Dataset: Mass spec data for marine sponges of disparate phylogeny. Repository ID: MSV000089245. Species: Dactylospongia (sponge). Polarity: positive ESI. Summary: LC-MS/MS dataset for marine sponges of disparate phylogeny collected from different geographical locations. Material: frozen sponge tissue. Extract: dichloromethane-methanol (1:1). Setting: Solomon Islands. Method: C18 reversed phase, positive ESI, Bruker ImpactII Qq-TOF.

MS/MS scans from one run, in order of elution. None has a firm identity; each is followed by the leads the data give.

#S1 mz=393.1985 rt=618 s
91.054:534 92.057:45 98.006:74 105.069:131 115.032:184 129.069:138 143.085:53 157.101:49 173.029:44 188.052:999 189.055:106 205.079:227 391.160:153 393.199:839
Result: Best ion formula, uncertain: C24H29N2OS+.
Fragment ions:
91.054 = C7H7+
98.006 = C4H4NS+
105.069 = C8H9+
115.032 = C4H7N2S+
129.069 = C10H9+
143.085 = C11H11+
157.101 = C12H13+
188.052 = C11H10NS+
205.079 = C11H13N2S+
393.199 = C24H29N2OS+ (precursor)

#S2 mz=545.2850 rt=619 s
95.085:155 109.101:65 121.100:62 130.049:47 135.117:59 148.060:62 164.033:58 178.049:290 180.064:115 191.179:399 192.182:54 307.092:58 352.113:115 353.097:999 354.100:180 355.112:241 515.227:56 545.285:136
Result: Small ions: 109.101 C8H13+.

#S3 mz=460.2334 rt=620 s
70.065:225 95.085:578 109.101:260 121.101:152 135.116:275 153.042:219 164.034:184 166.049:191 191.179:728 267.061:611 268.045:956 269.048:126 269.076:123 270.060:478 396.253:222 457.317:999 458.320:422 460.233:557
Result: Small ions: 95.085 C7H11+, 70.065 C4H8N+.

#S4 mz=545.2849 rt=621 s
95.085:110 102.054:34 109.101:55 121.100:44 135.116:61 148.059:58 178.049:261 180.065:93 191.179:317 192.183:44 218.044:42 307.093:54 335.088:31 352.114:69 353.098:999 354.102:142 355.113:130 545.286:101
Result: Small ions: 109.101 C8H13+, 95.085 C7H11+.

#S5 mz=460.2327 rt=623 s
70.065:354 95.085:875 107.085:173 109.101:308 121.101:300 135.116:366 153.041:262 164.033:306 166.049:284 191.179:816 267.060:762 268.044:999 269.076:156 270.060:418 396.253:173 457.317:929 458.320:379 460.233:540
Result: Small ions: 95.085 C7H11+, 70.065 C4H8N+.

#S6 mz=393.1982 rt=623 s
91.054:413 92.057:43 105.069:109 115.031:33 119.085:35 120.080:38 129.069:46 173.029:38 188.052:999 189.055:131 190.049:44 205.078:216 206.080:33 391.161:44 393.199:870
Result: Best ion formula, uncertain: C24H29N2OS+.
Fragment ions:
91.054 = C7H7+
105.069 = C8H9+
129.069 = C10H9+
188.052 = C11H10NS+
205.078 = C11H13N2S+
393.199 = C24H29N2OS+ (precursor)

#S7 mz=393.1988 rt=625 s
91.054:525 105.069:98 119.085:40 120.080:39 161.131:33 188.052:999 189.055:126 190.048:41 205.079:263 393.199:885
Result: Best ion formula, uncertain: C24H29N2OS+.
Fragment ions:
91.054 = C7H7+
105.069 = C8H9+
188.052 = C11H10NS+
205.079 = C11H13N2S+
393.199 = C24H29N2OS+ (precursor)

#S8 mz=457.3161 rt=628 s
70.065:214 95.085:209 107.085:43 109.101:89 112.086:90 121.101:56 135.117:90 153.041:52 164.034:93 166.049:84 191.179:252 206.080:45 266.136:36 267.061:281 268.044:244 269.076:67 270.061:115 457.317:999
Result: Small ions: 109.101 C8H13+, 95.085 C7H11+, 70.065 C4H8N+.

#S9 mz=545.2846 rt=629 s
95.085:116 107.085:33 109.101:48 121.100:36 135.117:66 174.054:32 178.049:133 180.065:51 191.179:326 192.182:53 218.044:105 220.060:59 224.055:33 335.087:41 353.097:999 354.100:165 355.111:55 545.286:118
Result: Small ions: 95.085 C7H11+.

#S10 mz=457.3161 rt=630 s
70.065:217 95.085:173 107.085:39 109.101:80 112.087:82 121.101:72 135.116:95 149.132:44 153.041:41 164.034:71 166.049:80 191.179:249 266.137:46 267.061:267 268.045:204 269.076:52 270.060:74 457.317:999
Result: Small ions: 109.101 C8H13+, 107.085 C8H11+, 95.085 C7H11+, 70.065 C4H8N+.

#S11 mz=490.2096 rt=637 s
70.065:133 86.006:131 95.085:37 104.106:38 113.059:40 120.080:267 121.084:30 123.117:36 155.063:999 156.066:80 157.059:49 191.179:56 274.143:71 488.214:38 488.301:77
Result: Small ions: 120.080 C8H10N+, 70.065 C4H8N+.

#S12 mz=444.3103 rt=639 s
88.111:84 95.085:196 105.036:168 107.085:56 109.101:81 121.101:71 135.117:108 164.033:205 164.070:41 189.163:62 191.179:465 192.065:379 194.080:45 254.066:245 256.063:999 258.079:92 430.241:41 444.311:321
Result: Small ions: 109.101 C8H13+, 88.111 C5H14N+.

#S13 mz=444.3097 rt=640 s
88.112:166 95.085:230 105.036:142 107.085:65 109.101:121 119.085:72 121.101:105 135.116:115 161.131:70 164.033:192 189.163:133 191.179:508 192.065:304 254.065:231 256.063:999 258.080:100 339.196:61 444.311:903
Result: Small ions: 119.085 C9H11+, 109.101 C8H13+, 95.085 C7H11+, 88.112 C5H14N+.

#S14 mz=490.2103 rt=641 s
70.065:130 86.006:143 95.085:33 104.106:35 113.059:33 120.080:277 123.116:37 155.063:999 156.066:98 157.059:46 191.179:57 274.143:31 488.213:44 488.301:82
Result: Small ions: 120.080 C8H10N+, 70.065 C4H8N+.

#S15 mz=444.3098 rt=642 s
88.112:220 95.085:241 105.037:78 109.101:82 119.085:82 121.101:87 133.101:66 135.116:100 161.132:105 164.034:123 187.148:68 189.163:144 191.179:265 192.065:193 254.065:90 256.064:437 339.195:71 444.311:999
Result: Small ions: 161.132 C12H17+, 133.101 C10H13+, 119.085 C9H11+, 109.101 C8H13+, 88.112 C5H14N+.

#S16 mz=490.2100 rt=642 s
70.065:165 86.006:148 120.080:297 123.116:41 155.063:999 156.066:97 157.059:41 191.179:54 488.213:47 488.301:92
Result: Small ions: 120.080 C8H10N+, 70.065 C4H8N+.

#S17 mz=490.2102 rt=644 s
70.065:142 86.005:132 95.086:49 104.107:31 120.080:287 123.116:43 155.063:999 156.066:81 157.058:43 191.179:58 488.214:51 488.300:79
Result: Small ions: 120.080 C8H10N+, 70.065 C4H8N+.

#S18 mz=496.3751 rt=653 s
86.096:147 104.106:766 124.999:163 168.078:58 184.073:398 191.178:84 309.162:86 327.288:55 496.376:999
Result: Probably LPC O-17:0, C25H54NO6P, as [M+H]+.
Fragment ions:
86.096 = C5H12N+
104.106 = C5H14NO+
124.999 = C2H6O4P+
168.078 = C5H15NO3P+
184.073 = C5H15NO4P+
327.288 = C20H39O3+
496.376 = C25H55NO6P+ (precursor)

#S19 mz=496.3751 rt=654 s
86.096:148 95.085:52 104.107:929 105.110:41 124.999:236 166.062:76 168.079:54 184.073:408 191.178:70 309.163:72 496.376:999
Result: Probably LPC O-17:0, C25H54NO6P, as [M+H]+.
Fragment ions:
86.096 = C5H12N+
95.085 = C7H11+
104.107 = C5H14NO+
124.999 = C2H6O4P+
166.062 = C5H13NO3P+
168.079 = C5H15NO3P+
184.073 = C5H15NO4P+
496.376 = C25H55NO6P+ (precursor)

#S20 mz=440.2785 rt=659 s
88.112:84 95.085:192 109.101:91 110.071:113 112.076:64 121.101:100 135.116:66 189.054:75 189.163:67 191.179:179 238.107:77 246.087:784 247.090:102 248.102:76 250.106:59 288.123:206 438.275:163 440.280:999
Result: Small ions: 112.076 C6H10NO+, 95.085 C7H11+, 88.112 C5H14N+.

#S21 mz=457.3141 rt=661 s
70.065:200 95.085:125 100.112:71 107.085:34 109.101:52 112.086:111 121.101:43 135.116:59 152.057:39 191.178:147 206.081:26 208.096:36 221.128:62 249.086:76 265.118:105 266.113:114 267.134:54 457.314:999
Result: Small ions: 100.112 C6H14N+, 70.065 C4H8N+.

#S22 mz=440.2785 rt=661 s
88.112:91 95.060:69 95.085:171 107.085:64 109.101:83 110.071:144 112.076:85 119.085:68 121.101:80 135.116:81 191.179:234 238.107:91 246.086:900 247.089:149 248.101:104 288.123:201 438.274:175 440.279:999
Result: Best ion formula, uncertain: C25H39NNaO4+. This ion alone may not settle the call.
Fragment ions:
88.112 = C5H14N+
95.085 = C7H11+
107.085 = C8H11+
109.101 = C8H13+
112.076 = C6H10NO+
119.085 = C9H11+
238.107 = C12H16NO4+

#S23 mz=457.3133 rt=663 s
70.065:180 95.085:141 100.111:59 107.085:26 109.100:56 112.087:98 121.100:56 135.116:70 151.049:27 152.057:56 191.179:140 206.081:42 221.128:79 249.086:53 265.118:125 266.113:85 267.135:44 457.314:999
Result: Small ions: 107.085 C8H11+, 100.111 C6H14N+, 70.065 C4H8N+.

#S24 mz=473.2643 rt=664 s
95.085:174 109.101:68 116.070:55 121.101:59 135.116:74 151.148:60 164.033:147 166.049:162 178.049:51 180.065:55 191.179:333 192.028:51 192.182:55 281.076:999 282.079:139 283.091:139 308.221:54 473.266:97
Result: Likely formula C26H36N2O6 ([M+H]+, ion C26H37N2O6+).
Fragment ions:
95.085 = C7H11+
109.101 = C8H13+
116.070 = C5H10NO2+
151.148 = C11H19+
164.033 = C8H6NO3+
166.049 = C8H8NO3+
178.049 = C9H8NO3+
180.065 = C9H10NO3+
192.028 = C9H6NO4+
281.076 = C12H13N2O6+
283.091 = C12H15N2O6+
308.221 = C18H30NO3+
473.266 = C26H37N2O6+ (precursor)

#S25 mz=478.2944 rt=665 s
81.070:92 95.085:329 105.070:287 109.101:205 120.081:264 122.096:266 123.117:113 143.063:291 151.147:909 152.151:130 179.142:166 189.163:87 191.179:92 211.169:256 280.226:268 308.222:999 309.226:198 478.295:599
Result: Best ion formula, uncertain: C28H41NNaO4+. This ion alone may not settle the call.
Fragment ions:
81.070 = C6H9+
95.085 = C7H11+
105.070 = C8H9+
109.101 = C8H13+
120.081 = C8H10N+
122.096 = C8H12N+
123.117 = C9H15+
151.147 = C11H19+
179.142 = C12H19O+
189.163 = C14H21+
211.169 = C13H23O2+
478.295 = C28H41NNaO4+ (precursor)
